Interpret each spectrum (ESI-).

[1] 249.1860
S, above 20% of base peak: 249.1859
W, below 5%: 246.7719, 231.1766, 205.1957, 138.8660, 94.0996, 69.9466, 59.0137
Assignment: Ion formula C16H25O2-; adduct and structure open. Energy setting: 27.5.
Peak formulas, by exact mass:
  59.0137 C2H3O2-
  205.1957 C15H25-
  231.1766 C16H23O-
  249.1859 precursor

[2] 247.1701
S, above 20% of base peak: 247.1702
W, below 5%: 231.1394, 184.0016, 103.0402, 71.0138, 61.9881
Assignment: Low-mass fragments fit 71.0138 C3H3O2-. Energy setting: 27.5.

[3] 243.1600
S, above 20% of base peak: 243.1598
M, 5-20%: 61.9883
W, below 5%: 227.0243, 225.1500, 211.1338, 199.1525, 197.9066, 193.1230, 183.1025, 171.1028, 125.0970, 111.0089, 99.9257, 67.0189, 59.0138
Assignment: Precursor loses CH4O to 211.1338. Low-mass fragments fit 171.1028 C9H15O3-, 59.0138 C2H3O2-. Energy setting: 27.5.

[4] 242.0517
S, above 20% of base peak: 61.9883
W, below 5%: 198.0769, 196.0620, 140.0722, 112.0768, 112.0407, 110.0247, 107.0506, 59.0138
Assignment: Ion formula probably C6H12NO9-. Energy setting: 27.5.

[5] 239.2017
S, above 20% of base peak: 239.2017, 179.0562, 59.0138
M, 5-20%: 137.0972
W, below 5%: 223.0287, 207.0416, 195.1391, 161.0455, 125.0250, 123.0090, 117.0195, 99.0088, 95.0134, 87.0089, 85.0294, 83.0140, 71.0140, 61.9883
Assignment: Ion formula C15H27O2-; adduct and structure open. Energy setting: 27.5.

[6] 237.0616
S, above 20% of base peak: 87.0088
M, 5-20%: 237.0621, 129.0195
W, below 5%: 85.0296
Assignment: [M-H]- of C8H14O8; best candidate, uncertain: O=C(O)C(=O)CC(O)C(O)C(O)C(O)CO. Energy setting: 27.5.
Peak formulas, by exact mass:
  85.0296 C4H5O2-
  87.0088 C3H3O3-
  129.0195 C5H5O4-
  237.0621 precursor
Possible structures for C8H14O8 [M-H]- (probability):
  O=C(O)C(=O)CC(O)C(O)C(O)C(O)CO: 52%
  3-Deoxy-manno-oct-2-ulosonic acid, O=C(O)C1(O)CC(O)C(O)C(C(O)CO)O1: 26%
  something else: 22%

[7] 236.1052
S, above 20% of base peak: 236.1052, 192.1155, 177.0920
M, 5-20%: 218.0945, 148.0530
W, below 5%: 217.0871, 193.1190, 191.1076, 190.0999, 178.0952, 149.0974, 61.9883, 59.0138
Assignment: Precursor loses H2O to 218.0945, CO2 to 192.1155. Energy setting: 27.5.

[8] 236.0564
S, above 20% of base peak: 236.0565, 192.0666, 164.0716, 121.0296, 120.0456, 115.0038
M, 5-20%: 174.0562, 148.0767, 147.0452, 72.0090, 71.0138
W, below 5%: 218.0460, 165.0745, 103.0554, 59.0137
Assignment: Ion formula probably C11H10NO5-. This spectrum alone may not be enough to confirm it. Energy setting: 27.5.
Peak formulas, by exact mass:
  59.0137 C2H3O2-
  71.0138 C3H3O2-
  72.0090 C2H2NO2-
  103.0554 C8H7-
  115.0038 C4H3O4-
  120.0456 C7H6NO-
  121.0296 C7H5O2-
  147.0452 C9H7O2-
  148.0767 C9H10NO-
  164.0716 C9H10NO2-
  174.0562 C10H8NO2-
  192.0666 C10H10NO3-
  218.0460 C11H8NO4-
  236.0565 precursor
Possible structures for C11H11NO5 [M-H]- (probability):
  O=C(CN1C(=O)CCC1C(=O)O)c1ccco1: 34%
  something else: 66%

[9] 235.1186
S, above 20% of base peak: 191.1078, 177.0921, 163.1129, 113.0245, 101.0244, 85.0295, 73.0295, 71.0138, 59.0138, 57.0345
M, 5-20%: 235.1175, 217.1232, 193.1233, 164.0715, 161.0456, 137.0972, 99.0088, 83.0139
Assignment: Ion C10H19O6-, likely [M-H]- of C10H20O6; structure open. Energy setting: 27.5.
Peak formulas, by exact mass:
  57.0345 C3H5O-
  59.0138 C2H3O2-
  71.0138 C3H3O2-
  73.0295 C3H5O2-
  83.0139 C4H3O2-
  85.0295 C4H5O2-
  99.0088 C4H3O3-
  101.0244 C4H5O3-
  113.0245 C5H5O3-
  137.0972 C9H13O-
  161.0456 C6H9O5-
  235.1175 precursor
Possible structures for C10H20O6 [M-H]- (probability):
  2-(hydroxymethyl)-6-(2-methylpropoxy)oxane-3,4,5-triol, CC(C)COC1OC(CO)C(O)C(O)C1O: 8%
  Butyl-a-glucopyranoside, CCCCOC1OC(CO)C(O)C(O)C1O: 5%
  2,5-bis(hydroxymethyl)-2-(2-methylpropoxy)oxolane-3,4-diol, CC(C)COC1(CO)OC(CO)C(O)C1O: 3%
  something else: 84%

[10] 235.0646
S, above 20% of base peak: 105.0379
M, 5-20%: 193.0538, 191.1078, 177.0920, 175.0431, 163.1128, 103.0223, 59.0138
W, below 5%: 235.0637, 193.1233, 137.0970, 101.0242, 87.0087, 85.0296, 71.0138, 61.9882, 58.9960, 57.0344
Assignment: Precursor loses C2H2O to 193.0538. Tentative formulas, best first: C9H15O5S- 0.58. The first would be C9H16O5S as [M-H]-. Assuming C9H15O5S-: main product ions: 193.0538 C7H13O4S-, 175.0431 C7H11O3S-, 105.0379 C4H9OS-, 103.0223 C4H7OS-, 71.0138 C3H3O2-, 59.0138 C2H3O2-. Energy setting: 27.5.

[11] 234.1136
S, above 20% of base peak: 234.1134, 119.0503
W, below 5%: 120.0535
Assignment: Ion C13H16NO3-, likely [M-H]- of C13H17NO3; structure open. Energy setting: 27.5.
Peak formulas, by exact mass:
  119.0503 C8H7O-
  234.1134 precursor

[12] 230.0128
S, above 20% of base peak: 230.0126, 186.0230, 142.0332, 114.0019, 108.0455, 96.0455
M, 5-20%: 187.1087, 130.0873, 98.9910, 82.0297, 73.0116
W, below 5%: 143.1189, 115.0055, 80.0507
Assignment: [M-H]- of C8H9NO5S; best candidate, uncertain: O=C(O)C1CSC2(C(=O)O)CCC(=O)N12. Energy setting: 27.5.
Peak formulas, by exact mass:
  73.0116 C3H5S-
  82.0297 C4H4NO-
  96.0455 C5H6NO-
  98.9910 C4H3OS-
  108.0455 C6H6NO-
  114.0019 C4H4NOS-
  142.0332 C6H8NOS-
  186.0230 C7H8NO3S-
  230.0126 precursor
Possible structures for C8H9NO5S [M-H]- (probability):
  O=C(O)C1CSC2(C(=O)O)CCC(=O)N12: 54%
  something else: 46%

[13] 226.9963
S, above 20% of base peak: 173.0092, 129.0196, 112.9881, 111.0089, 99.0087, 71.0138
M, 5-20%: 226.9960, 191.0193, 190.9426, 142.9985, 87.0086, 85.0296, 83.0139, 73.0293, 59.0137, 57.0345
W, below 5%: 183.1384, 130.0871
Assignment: Ion C6H8ClO7-, likely [M-H]- of C6H9ClO7; structure open. Energy setting: 27.5.
Peak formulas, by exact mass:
  57.0345 C3H5O-
  59.0137 C2H3O2-
  71.0138 C3H3O2-
  73.0293 C3H5O2-
  83.0139 C4H3O2-
  85.0296 C4H5O2-
  87.0086 C3H3O3-
  99.0087 C4H3O3-
  111.0089 C5H3O3-
  112.9881 C4HO4-
  129.0196 C5H5O4-
  142.9985 C5H3O5-
  173.0092 C6H5O6-
  191.0193 C6H7O7-
  226.9960 precursor
Possible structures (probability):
  O=C1OC(C(O)CO)C2(O)OC12O as [M+Cl]-: 8%
  5-[(1S)-1,2-dihydroxyethyl]-4-hydroperoxyoxolane-2,3-dione, O=C1OC(C(O)CO)C(OO)C1=O as [M+Cl]-: 7%
  5-[(1S)-1,2-dihydroxyethyl]-3,3-dihydroxyoxolane-2,4-dione, O=C1OC(C(O)CO)C(=O)C1(O)O as [M+Cl]-: 6%
  O=C(O)C(O)C(O)C(Cl)C(O)C(=O)O as [M-H]- (in silico): 4%
  something else: 75%

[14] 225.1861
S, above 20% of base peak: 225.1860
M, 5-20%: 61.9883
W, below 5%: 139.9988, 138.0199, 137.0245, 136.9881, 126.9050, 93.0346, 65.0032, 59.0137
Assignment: Ion formula probably C14H25O2-. Energy setting: 27.5.

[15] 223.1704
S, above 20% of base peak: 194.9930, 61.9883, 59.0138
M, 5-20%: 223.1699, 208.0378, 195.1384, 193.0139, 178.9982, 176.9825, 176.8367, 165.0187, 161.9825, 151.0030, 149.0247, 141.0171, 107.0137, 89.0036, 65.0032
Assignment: Ion formula probably C14H23O2-. Some main peaks are unassigned, so the spectrum may be mixed. Energy setting: 27.5.

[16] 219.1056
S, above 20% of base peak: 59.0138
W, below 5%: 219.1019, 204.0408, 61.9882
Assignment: Low-mass fragments fit 59.0138 C2H3O2-. Tentative formulas, best first: C10H19O3S- 0.28. Energy setting: 27.5.

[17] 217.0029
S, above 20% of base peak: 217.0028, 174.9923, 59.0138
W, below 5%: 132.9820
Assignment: Precursor loses C2H2O to 174.9923. Low-mass fragments fit 59.0138 C2H3O2-. Energy setting: 27.5.

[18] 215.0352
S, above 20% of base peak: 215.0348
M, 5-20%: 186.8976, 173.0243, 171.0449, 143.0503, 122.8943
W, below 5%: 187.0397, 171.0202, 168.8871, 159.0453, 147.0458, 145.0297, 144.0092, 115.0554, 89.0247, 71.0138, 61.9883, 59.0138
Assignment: Ion formula C12H7O4-; adduct and structure open. Energy setting: 27.5.

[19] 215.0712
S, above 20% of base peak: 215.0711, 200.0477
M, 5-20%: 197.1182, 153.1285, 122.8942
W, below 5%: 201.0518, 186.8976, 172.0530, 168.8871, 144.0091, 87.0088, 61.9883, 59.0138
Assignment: Ion C13H11O3-, likely [M-H]- of C13H12O3; structure open. Energy setting: 27.5.

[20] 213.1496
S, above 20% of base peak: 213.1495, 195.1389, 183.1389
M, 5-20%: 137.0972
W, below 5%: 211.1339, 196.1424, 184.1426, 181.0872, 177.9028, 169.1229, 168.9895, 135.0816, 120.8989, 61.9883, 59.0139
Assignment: Ion C12H21O3-, likely [M-H]- of C12H22O3; structure open. Energy setting: 27.5.
Peak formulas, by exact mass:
  59.0139 C2H3O2-
  137.0972 C9H13O-
  183.1389 C11H19O2-
  195.1389 C12H19O2-
  213.1495 precursor

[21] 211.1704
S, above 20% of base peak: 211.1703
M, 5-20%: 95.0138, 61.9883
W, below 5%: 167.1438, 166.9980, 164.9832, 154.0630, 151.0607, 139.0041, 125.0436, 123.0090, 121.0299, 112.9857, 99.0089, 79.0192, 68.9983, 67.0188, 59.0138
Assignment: Ion formula C13H23O2-; adduct and structure open. Energy setting: 27.5.

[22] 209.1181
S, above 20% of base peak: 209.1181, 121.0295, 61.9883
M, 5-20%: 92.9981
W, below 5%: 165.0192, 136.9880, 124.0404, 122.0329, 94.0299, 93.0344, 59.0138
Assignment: Ion formula probably C12H17O3-. Energy setting: 27.5.
Peak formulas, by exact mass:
  59.0138 C2H3O2-
  93.0344 C6H5O-
  121.0295 C7H5O2-
  209.1181 precursor

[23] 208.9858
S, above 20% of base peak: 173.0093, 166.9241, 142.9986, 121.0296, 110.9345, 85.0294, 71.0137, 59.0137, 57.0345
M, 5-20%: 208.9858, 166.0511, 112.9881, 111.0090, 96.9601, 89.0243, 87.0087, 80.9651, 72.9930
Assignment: Ion formula probably C6H6ClO6-. Energy setting: 27.5.
Peak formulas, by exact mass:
  57.0345 C3H5O-
  59.0137 C2H3O2-
  71.0137 C3H3O2-
  72.9930 C2HO3-
  85.0294 C4H5O2-
  87.0087 C3H3O3-
  89.0243 C3H5O3-
  111.0090 C5H3O3-
  112.9881 C4HO4-
  142.9986 C5H3O5-
  173.0093 C6H5O6-
  208.9858 precursor
Possible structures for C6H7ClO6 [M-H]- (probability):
  O=C1OC(C(O)CO)C(OCl)C1=O: 20%
  O=C1OC(C(O)(Cl)CO)C(O)=C1O: 3%
  something else: 77%

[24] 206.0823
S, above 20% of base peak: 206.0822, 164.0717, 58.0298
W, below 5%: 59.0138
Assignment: [M-H]- of C11H13NO3; best candidate, uncertain: N-acetylphenylalanine, CC(=O)NC(Cc1ccccc1)C(=O)O. Energy setting: 27.5.
Peak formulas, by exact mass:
  58.0298 C2H4NO-
  164.0717 C9H10NO2-
  206.0822 precursor
Possible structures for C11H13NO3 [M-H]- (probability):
  N-acetylphenylalanine, CC(=O)NC(Cc1ccccc1)C(=O)O: 65%
  something else: 35%

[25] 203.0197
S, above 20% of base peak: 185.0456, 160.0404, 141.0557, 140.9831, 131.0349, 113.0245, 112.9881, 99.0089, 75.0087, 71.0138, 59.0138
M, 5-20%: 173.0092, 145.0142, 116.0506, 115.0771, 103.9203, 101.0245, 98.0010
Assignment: Ion C7H7O7-, likely [M-H]- of C7H8O7; structure open. Energy setting: 27.5.
Peak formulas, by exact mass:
  59.0138 C2H3O2-
  71.0138 C3H3O2-
  75.0087 C2H3O3-
  98.0010 C4H2O3-•
  99.0089 C4H3O3-
  101.0245 C4H5O3-
  112.9881 C4HO4-
  113.0245 C5H5O3-
  131.0349 C5H7O4-
  145.0142 C5H5O5-
  173.0092 C6H5O6-

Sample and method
Organism listed for the study: Zanthoxylum armatum
Acquired on: Q Exactive
Data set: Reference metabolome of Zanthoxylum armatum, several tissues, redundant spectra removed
